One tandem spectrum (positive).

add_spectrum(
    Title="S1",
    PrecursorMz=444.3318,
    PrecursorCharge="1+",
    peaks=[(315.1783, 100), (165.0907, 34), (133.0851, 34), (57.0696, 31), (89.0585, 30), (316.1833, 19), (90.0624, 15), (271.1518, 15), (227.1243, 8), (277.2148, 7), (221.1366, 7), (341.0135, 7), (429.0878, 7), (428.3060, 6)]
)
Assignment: Tentative composition C24H46NO6+. Eluted at 575 s.
Fragment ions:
- m/z 315.1783 C16H27O6+ loss of C8H19N
- m/z 165.0907 C10H13O2+
- m/z 57.0696 C4H9+

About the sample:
MS platform: 6545 Q-TOF LC/MS
Study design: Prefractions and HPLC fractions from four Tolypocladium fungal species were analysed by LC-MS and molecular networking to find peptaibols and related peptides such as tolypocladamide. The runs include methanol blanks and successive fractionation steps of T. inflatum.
Run type: blank
Dataset: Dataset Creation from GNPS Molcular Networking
Tags: fungi, peptaibols, peptaibiotics, tolypocladamide
